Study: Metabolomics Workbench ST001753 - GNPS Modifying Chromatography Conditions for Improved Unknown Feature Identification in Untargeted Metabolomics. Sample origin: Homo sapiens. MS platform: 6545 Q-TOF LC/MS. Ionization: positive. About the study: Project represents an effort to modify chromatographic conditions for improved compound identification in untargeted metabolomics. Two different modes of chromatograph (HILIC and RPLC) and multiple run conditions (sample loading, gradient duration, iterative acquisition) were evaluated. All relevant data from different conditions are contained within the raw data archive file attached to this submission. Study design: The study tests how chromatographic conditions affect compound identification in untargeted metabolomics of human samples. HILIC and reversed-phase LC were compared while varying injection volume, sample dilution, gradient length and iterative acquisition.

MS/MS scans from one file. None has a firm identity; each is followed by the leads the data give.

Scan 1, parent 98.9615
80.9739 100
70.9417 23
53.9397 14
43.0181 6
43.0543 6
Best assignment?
Likely inorganic or metal-containing ion. Estimated probability 0.80.

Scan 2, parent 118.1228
59.0733 100
58.0655 77 C3H8N+ loss of C3H8O
44.0501 41 C2H6N+ loss of C4H10O
72.0810 31 C4H10N+ loss of C2H6O
45.0343 28 C2H5O+ loss of C4H11N
100.1121 25 C6H14N+ loss of H2O
74.0970 15 C4H12N+ loss of C2H4O
118.1216 13 C6H16NO+ precursor
71.9299 5
55.9348 5
72.9363 4
46.0650 4
Identity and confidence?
Likely N,N-Diethylethanolamine, CCN(CC)CCO (C6H15NO, [M+H]+). Likely class: Organonitrogen compounds. Estimated probability 0.80.
Structure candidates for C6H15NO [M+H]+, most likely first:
- 80% N,N-Diethylethanolamine, CCN(CC)CCO
- 20% other

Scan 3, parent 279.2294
81.0697 100 C6H9+
95.0856 73 C7H11+
67.0546 63 C5H7+
219.1729 13 C15H23O+ loss of C3H8O
83.0861 12 C6H11+
109.1014 12 C8H13+
123.1167 11 C9H15+
137.1321 10 C10H17+
69.0696 8 C5H9+
173.1319 7
119.0871 6
57.0696 6 C4H9+
279.2285 6 C18H31O2+ precursor
93.0695 6 C7H9+
121.1014 5 C9H13+
131.0867 5
135.1169 5 C10H15+
163.1103 4 C11H15O+
What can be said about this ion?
Tentatively the lipid FA 18:3 (C18H30O2, [M+H]+). Estimated probability 0.51.

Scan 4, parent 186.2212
186.2206 100 C12H28N+ precursor
130.1591 51 C8H20N+ loss of C4H8
57.0704 34 C4H9+
74.0971 17 C4H12N+
41.0400 10
128.1438 4 C8H18N+ loss of C4H10
124.9649 2
44.0504 2
116.1077 2
154.9592 2
55.9348 2
96.9367 2
140.9165 2
Identity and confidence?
Tentative composition C12H28N+. This spectrum alone may not be enough to confirm it. Estimated probability 0.84.

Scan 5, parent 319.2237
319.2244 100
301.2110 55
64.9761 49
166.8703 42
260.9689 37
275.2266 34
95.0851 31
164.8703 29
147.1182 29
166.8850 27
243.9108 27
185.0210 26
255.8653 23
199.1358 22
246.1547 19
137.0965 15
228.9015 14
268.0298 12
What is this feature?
By mass alone: 137.0965 C9H13O+, 95.0851 C7H11+.

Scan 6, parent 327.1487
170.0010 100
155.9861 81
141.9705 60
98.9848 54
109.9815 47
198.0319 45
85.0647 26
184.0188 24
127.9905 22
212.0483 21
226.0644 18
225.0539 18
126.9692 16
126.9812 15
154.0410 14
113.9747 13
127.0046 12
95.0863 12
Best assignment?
Probably not a sample metabolite as such: iron adduct ion, FeC15H29NO3+. Estimated probability 0.89.

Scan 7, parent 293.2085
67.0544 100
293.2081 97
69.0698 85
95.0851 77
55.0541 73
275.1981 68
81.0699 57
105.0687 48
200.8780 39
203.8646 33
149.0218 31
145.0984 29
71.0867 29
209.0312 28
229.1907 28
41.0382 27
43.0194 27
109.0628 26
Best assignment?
Ranked ion formulas (unconfirmed): C16H30NaO3+, score 0.14. Losses from the precursor: H2O to 275.1981. By mass alone: 95.0851 C7H11+, 81.0699 C6H9+, 69.0698 C5H9+, 67.0544 C5H7+, 55.0541 C4H7+, 41.0382 C3H5+.

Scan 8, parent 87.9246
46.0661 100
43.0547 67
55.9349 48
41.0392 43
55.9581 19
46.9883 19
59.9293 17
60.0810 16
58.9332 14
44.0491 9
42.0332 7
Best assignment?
Losses from the precursor: CO to 59.9293.

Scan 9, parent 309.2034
309.2027 100 C16H30NaO4+ precursor
221.1521 17
111.0417 14 C4H8NaO2+
88.9790 10
69.0692 8 C5H9+
129.0668 8
233.8349 8
121.1011 8 C9H13+
59.0487 7 C3H7O+
278.8342 7
85.0987 7
71.0484 7 C4H7O+
95.0849 7 C7H11+
261.0661 6
81.0690 6 C6H9+
292.1229 6
233.8688 5
248.8621 4
Which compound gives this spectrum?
Tentative composition C16H30NaO4+. Estimated probability 0.86.
Structure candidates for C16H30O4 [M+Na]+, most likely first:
- 26% 2,2,4-Trimethyl-1,3-pentadienol diisobutyrate, CC(C)C(=O)OCC(C)(C)C(OC(=O)C(C)C)C(C)C
- 74% other

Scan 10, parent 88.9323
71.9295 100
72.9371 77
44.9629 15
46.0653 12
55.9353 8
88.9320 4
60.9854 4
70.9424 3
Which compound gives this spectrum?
Likely inorganic or metal-containing ion. Estimated probability 0.80.

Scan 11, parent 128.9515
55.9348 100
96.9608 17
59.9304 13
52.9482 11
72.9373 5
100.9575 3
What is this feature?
Likely inorganic or metal-containing ion. Estimated probability 0.80.

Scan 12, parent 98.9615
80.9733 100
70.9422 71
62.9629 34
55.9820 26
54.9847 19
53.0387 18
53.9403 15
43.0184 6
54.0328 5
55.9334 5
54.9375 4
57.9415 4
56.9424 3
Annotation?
Likely inorganic or metal-containing ion. Estimated probability 0.80.

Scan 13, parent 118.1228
59.0733 100
58.0654 70 C3H8N+ loss of C3H8O
44.0501 50 C2H6N+ loss of C4H10O
72.0808 34 C4H10N+ loss of C2H6O
100.1123 21 C6H14N+ loss of H2O
74.0964 14 C4H12N+ loss of C2H4O
118.1225 13 C6H16NO+ precursor
45.0340 13 C2H5O+ loss of C4H11N
72.9365 7
71.9286 4
Identity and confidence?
Likely N,N-Diethylethanolamine, CCN(CC)CCO (C6H15NO, [M+H]+). Likely class: Organonitrogen compounds. Estimated probability 0.80.
Structure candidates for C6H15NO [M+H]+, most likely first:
- 80% N,N-Diethylethanolamine, CCN(CC)CCO
- 20% other

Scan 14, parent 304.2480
111.1169 100 C8H15+
69.0701 50 C5H9+
43.0547 17 C3H7+
71.0483 6 C4H7O+
55.0542 5 C4H7+
254.8640 5
71.0832 4
140.9844 4
95.0848 3
199.1642 3
109.1015 3
What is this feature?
Tentative composition C16H34NO4+. Estimated probability 0.69.
Structure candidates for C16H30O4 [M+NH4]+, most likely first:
- 39% 2,2,4-Trimethyl-1,3-pentadienol diisobutyrate, CC(C)C(=O)OCC(C)(C)C(OC(=O)C(C)C)C(C)C
- 3% [2,2,4-trimethyl-3-(2-methylpropanoyloxy)pentyl] butanoate, CCCC(=O)OCC(C)(C)C(OC(=O)C(C)C)C(C)C
- 58% other

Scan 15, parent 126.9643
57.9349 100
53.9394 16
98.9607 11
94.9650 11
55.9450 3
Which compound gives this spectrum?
Likely inorganic or metal-containing ion. Estimated probability 0.80.
